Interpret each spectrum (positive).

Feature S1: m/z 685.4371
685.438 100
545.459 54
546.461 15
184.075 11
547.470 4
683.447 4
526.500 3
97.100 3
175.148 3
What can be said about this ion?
Tentative composition C42H63NaO4P+. Another ion of the same compound would help confirm this. Elutes at 593 s.

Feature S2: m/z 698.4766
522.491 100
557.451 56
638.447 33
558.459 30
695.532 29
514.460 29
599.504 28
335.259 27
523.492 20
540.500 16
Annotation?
Tentative composition C38H69NO8P+. Elutes at 595 s.

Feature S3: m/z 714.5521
262.253 100 C18H32N+
263.257 21
516.478 18 C34H62NO2+
534.488 12 C34H64NO3+
280.264 11 C18H34NO+
250.253 10 C17H32N+
517.481 6
272.258 6 C16H34NO2+
518.492 5 C34H64NO2+
535.492 5
What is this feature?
Tentatively the lipid HexCer 34:2;O3 (C40H75NO9, [M+H]+). Elutes at 599 s.

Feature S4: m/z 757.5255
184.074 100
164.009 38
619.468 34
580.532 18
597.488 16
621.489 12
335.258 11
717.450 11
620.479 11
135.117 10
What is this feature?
Fragments with one fitting formula: 135.117 C10H15+. Elutes at 613 s.

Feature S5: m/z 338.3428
83.085 100 C6H11+
97.101 82 C7H13+
149.131 56
338.340 55 precursor
97.065 50 C6H9O+
95.086 39 C7H11+
111.080 36 C7H11O+
321.316 34 C22H41O+ (NH3 lost)
303.302 30
107.087 27
What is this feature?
Ion C22H44NO+, likely [M+H]+ of C22H43NO; structure open. Likely class: Fatty Acyls. Elutes at 620 s.

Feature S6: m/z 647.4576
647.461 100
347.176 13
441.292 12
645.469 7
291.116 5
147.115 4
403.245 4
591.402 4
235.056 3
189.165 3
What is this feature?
Ion formula C42H64O3P+; adduct and structure open. A better scan would help confirm this. Elutes at 627 s.

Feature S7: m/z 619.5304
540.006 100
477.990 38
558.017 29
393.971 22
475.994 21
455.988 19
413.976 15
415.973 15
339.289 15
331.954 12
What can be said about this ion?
Tentative composition C39H71O5+. Some main peaks are unassigned, so the spectrum may be mixed. Elutes at 640 s.

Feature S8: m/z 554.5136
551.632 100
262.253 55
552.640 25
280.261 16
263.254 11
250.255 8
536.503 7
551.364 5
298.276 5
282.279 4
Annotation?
Ion formula C34H68NO4+; adduct and structure open. Some main peaks are unassigned, so the spectrum may be mixed. Elutes at 644 s.

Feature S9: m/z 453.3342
187.036 100 C9H8NaO3+
453.334 13 precursor
188.041 12
205.051 3
270.316 3
166.121 2
189.045 2
267.123 1
149.058 1
408.425 1
What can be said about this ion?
Tentative composition C28H46NaO3+. Elutes at 645 s.
Chance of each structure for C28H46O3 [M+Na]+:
  Cc1c(O)cc2c(c1C=O)OC(C)(CCCC(C)CCCC(C)CCCC(C)C)CC2 0.11
  Cc1cc(O)c(C=O)c2c1OC(C)(CCCC(C)CCCC(C)CCCC(C)C)CC2 0.10
  CC(=O)c1c(O)ccc2c1OC(C)(CCCC(C)CCCC(C)CCCC(C)C)CC2 0.06
  CC(=O)c1cc2c(cc1O)OC(C)(CCCC(C)CCCC(C)CCCC(C)C)CC2 0.04
  none of these 0.69

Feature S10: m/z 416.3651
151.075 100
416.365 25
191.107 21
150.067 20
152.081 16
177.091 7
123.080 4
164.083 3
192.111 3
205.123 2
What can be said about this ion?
Candidate ion formulas, none certain: C24H51NO2P+ 0.10. Elutes at 655 s.

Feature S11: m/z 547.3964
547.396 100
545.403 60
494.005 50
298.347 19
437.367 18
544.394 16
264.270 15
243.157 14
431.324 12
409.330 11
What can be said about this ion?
Ion formula C31H56NaO6+; adduct and structure open. A better scan would help confirm this. Some main peaks are unassigned, so the spectrum may be mixed. Elutes at 659 s.

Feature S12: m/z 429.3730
165.091 100 C10H13O2+
164.083 13 C10H12O2+•
205.123 13 C13H17O2+
163.112 13 C11H15O+
191.107 13 C12H15O2+
177.091 12 C11H13O2+
166.094 12
429.372 9 precursor
149.096 9 C10H13O+
219.138 6 C14H19O2+
Annotation?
Ion C29H49O2+, likely [M+H]+ of C29H48O2; structure open. Elutes at 671 s.
Chance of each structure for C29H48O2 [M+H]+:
  C=C(C)CCCC(C)CCCC(C)CCCC1(C)CCc2c(C)c(O)c(C)c(C)c2O1 0.30
  C=C(C)C(CCC(C)CCCC(C)C)CCC1(C)CCc2c(C)c(O)c(C)c(C)c2O1 0.03
  none of these 0.67

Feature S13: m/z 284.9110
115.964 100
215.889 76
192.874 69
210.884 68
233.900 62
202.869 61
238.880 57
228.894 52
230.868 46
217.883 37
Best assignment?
Likely inorganic or metal-containing ion. Elutes at 672 s.

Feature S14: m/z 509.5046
254.248 100 C16H32NO+
282.280 90 C18H36NO+
310.311 26 C20H40NO+
226.217 22 C14H28NO+
255.251 21
283.282 15
271.274 14 C16H35N2O+
253.264 14 C16H33N2+
281.296 14 C18H37N2+
299.306 10 C18H39N2O+
What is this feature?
[M+H]+ of C32H64N2O2; a weak lead is N-[2-(tetradecanoylamino)ethyl]hexadecanamide, CCCCCCCCCCCCCCCC(=O)NCCNC(=O)CCCCCCCCCCCCC or something close to it. Elutes at 673 s.
Chance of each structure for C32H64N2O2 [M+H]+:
  N-[2-(tetradecanoylamino)ethyl]hexadecanamide, CCCCCCCCCCCCCCCC(=O)NCCNC(=O)CCCCCCCCCCCCC 0.50
  none of these 0.50

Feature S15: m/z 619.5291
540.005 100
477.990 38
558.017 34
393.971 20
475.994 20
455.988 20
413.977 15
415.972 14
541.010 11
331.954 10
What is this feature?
Tentative composition C39H71O5+. Some main peaks are unassigned, so the spectrum may be mixed. Elutes at 674 s.

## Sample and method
Source given for the study: food metagenome
Mass spectrometer: maXis
Study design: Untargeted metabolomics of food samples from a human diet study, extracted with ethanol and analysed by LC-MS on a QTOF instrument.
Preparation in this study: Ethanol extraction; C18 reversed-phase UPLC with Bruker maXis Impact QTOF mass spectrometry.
Extract: ethanol
Method: C18 RP-UPLC, Bruker maXis Impact QTOF
Material: food
Study: ONR - Human Diet - QTOF
Accession: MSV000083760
